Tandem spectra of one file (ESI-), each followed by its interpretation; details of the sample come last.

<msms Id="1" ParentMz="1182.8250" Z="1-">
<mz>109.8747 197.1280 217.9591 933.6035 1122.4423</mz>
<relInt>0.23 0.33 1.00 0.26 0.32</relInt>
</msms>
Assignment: Best ion formula, uncertain: C62H108N11O11-. Another ion of the same compound would help confirm this. (p = 0.69). Observed at 7.8 min.

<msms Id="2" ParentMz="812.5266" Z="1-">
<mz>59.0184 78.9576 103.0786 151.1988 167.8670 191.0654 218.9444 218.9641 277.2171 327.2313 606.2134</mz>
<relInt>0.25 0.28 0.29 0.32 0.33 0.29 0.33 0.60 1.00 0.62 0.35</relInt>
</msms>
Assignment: Best ion formula, uncertain: C47H75NO8P-. Another ion of the same compound would help confirm this. Some main peaks are unassigned, so the spectrum may be mixed. Observed at 8.0 min.

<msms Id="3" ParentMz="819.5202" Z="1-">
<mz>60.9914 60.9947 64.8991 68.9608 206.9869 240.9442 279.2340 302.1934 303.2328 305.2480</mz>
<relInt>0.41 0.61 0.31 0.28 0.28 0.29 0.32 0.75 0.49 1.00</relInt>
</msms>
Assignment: Best ion formula, uncertain: C46H76O10P-. Some main peaks are unassigned, so the spectrum may be mixed. Observed at 8.0 min.

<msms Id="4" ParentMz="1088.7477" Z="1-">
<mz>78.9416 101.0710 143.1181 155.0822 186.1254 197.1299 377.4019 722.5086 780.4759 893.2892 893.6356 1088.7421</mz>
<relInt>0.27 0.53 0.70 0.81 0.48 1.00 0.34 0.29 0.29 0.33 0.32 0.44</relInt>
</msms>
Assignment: Best ion formula, uncertain: C55H98N11O11-. This scan alone may not settle the call. (p = 0.70). Observed at 8.0 min.
Annotated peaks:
- m/z 155.0822 C5H9N5O-•
- m/z 186.1254 C8H16N3O2-
- m/z 197.1299 C10H17N2O2-
- m/z 1088.7421 precursor
Ranked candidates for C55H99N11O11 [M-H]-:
- CCC1NC(=O)CN(C)C(=O)C(C(C)C)N(C)C(=O)C(CC(C)C)N(C)C(=O)C(CC(C)C)N(C)C(=O)C(C)NC(=O)C(C)NC(=O)C(CC(C)C)N(C)C(=O)C(C(C)C)NC(=O)C(CC(C)C)N(C)C(=O)CN(C)C1=O (0.10)
- other (0.90)

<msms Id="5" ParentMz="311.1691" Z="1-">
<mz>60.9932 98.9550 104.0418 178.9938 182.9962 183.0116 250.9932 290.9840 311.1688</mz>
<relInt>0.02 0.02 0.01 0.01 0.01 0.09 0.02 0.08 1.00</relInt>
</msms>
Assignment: Likely formula C17H28O3S ([M-H]-, ion C17H27O3S-). Observed at 7.9 min.

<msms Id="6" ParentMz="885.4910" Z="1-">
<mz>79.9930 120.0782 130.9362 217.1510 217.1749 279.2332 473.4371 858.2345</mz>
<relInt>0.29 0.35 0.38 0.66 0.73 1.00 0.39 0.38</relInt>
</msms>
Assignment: The ion is C47H75NaO12P-. Another ion of the same compound would help confirm this. Some main peaks are unassigned, so the spectrum may be mixed. Observed at 7.5 min.

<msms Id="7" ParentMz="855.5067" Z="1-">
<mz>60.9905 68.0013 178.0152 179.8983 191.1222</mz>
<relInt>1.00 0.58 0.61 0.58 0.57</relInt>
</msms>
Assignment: Best ion formula, uncertain: C45H76O13P-. This scan alone may not settle the call. Some main peaks are unassigned, so the spectrum may be mixed. Observed at 8.0 min.

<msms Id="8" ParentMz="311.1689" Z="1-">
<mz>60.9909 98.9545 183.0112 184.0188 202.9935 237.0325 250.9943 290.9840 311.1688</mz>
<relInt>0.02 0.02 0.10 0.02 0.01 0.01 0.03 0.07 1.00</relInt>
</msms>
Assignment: The ion is C17H27O3S-. Observed at 7.5 min.

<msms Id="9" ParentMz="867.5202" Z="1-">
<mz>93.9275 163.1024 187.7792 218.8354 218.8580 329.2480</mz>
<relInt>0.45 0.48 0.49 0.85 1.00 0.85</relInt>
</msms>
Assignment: Best ion formula, uncertain: C50H76O10P-. This scan alone may not settle the call. Some main peaks are unassigned, so the spectrum may be mixed. Observed at 7.9 min.

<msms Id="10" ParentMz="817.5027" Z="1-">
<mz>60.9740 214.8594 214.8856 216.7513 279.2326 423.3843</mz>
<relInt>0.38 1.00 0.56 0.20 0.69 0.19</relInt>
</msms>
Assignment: Best ion formula, uncertain: C46H74O10P-. Some main peaks are unassigned, so the spectrum may be mixed. Observed at 7.8 min.

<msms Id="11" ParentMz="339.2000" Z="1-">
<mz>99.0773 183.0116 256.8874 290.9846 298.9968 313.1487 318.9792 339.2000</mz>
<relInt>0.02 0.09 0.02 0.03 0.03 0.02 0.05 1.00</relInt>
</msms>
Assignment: Likely formula C19H32O3S ([M-H]-, ion C19H31O3S-). Observed at 8.1 min.

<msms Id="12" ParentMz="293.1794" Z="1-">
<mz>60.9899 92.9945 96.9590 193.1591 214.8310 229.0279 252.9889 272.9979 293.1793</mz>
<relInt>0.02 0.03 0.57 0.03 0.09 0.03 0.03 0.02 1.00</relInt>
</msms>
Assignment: Likely formula C14H30O4S ([M-H]-, ion C14H29O4S-). Observed at 8.2 min.

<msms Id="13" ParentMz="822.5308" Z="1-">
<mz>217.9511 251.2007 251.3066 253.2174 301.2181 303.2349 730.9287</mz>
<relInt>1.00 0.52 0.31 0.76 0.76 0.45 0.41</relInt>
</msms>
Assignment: Likely the lipid PC 36:6 (C44H76NO8P, [M+HCOO]-). (p = 0.82). Observed at 8.2 min.
Annotated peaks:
- m/z 253.2174 C16H29O2-
- m/z 301.2181 C20H29O2-
- m/z 303.2349 C20H31O2-

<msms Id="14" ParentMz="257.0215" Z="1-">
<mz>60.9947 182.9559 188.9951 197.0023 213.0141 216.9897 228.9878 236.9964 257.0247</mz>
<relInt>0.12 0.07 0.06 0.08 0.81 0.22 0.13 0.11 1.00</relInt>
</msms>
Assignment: Probably not a sample metabolite as such: nickel adduct ion, NiC6H16N2O3Cl-. This scan alone may not settle the call. (p = 0.71). Observed at 8.0 min.

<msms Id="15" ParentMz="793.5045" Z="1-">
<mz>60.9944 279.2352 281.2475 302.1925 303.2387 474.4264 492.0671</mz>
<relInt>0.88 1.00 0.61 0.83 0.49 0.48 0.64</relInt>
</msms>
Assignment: Likely formula C44H75O10P ([M-H]-, ion C44H74O10P-). Observed at 8.0 min.

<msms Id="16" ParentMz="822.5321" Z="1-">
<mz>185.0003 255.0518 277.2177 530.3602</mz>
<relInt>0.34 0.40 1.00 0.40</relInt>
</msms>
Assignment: Likely the lipid PC 36:6 (C44H76NO8P, [M+HCOO]-). This scan alone may not settle the call. (p = 0.76). Observed at 7.8 min.
Annotated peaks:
- m/z 255.0518 C11H11O7-
- m/z 277.2177 C18H29O2-

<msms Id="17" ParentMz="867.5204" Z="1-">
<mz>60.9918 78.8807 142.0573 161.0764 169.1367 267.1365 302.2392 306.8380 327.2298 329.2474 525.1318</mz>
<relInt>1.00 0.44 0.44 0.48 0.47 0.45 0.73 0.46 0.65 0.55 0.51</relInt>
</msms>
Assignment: Best ion formula, uncertain: C50H76O10P-. Observed at 7.7 min.

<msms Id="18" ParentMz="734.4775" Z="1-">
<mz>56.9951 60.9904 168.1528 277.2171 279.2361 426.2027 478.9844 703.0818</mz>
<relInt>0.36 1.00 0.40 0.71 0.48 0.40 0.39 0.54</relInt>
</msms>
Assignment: Best ion formula, uncertain: C41H69NO8P-. Some main peaks are unassigned, so the spectrum may be mixed. Observed at 8.3 min.

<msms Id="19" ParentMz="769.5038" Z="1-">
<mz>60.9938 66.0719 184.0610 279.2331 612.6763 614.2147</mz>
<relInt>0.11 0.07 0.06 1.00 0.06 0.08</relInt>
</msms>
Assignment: Likely formula C42H75O10P ([M-H]-, ion C42H74O10P-). Likely class: Glycerophospholipids. (p = 0.80). Observed at 7.9 min.
Annotated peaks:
- m/z 60.9938 CHO3-
- m/z 279.2331 C18H31O2-

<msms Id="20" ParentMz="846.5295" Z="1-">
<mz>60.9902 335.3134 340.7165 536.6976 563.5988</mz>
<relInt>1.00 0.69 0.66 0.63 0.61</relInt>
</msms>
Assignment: Best ion formula, uncertain: C47H77NO10P-. Some main peaks are unassigned, so the spectrum may be mixed. Observed at 7.7 min.

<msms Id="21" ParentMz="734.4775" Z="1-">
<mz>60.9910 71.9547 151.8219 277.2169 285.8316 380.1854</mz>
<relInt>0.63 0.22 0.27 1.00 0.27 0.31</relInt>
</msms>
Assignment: Best ion formula, uncertain: C41H69NO8P-. This scan alone may not settle the call. Some main peaks are unassigned, so the spectrum may be mixed. Observed at 8.1 min.

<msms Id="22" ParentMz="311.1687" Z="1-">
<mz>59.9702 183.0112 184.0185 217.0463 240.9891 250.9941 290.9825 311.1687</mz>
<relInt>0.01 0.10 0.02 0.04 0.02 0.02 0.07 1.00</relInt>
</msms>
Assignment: Likely formula C17H28O3S ([M-H]-, ion C17H27O3S-). Observed at 8.1 min.

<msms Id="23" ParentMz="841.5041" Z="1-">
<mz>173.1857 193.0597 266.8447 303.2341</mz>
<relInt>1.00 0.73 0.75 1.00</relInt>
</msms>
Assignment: Best ion formula, uncertain: C48H74O10P-. Some main peaks are unassigned, so the spectrum may be mixed. Observed at 7.6 min.

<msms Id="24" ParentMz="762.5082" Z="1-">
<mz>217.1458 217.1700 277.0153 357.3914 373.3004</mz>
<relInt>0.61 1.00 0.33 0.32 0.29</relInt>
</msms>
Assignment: Likely formula C43H74NO8P ([M-H]-, ion C43H73NO8P-). Likely class: Glycerophospholipids. This scan alone may not settle the call. (p = 0.73). Observed at 8.2 min.
Annotated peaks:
- m/z 217.1458 C11H21O4-
- m/z 373.3004 C24H39NO2-•
Ranked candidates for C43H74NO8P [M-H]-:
- CCC=CCC=CCC=CCC=CCC=CCCCC(=O)OC(COC(=O)CCCCCCCC=CCCCCCC)COP(=O)(O)OCCN(C)C (0.16)
- CCC=CCC=CCC=CCC=CCC=CCCCC(=O)OCC(COP(=O)(O)OCCN(C)C)OC(=O)CCCCCCCC=CCCCCCC (0.05)
- other (0.79)

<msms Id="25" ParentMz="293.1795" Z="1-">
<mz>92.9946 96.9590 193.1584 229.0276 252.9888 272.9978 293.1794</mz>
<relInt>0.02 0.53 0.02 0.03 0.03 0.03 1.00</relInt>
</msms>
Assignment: Likely formula C14H30O4S ([M-H]-, ion C14H29O4S-). Observed at 7.8 min.

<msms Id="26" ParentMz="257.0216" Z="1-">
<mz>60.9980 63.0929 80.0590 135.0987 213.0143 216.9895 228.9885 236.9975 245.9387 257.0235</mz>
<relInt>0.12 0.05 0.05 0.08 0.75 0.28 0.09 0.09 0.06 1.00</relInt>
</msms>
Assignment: Probably not a sample metabolite as such: nickel adduct ion, NiC6H16N2O3Cl-. This scan alone may not settle the call. (p = 0.71). Observed at 7.6 min.

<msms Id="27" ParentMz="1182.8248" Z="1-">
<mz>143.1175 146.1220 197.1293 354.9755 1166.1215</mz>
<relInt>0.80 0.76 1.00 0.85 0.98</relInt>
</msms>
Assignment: Best ion formula, uncertain: C62H108N11O11-. Another ion of the same compound would help confirm this. (p = 0.79). Observed at 8.2 min.

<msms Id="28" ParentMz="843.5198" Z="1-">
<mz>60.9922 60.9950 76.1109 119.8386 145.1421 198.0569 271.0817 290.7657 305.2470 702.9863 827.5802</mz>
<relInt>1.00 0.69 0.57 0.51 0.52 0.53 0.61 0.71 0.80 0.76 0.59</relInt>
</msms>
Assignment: Best ion formula, uncertain: C48H76O10P-. This scan alone may not settle the call. Some main peaks are unassigned, so the spectrum may be mixed. Observed at 8.0 min.

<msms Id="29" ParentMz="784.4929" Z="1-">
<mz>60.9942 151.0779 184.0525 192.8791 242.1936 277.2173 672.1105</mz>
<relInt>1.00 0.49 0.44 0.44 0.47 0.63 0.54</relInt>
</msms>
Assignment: Likely formula C45H72NO8P ([M-H]-, ion C45H71NO8P-). Likely class: Glycerophospholipids. This scan alone may not settle the call. (p = 0.84). Observed at 8.2 min.
Annotated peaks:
- m/z 60.9942 CHO3-
- m/z 151.0779 C9H11O2-
- m/z 277.2173 C18H29O2-

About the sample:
Sample origin: Mus musculus
Acquired on: Thermo Q Exactive HF-X Orbitrap
This injection: genotype: wild type; extract: water/methanol/MTBE liquid-liquid partition; strain: C57BL/6J; method: reversed phase C18 lipidomics, positive/negative switching; material: liver; chromatography: Reversed phase; Acquity BEH C18 (100 x 2.1mm, 1.7um)
Title: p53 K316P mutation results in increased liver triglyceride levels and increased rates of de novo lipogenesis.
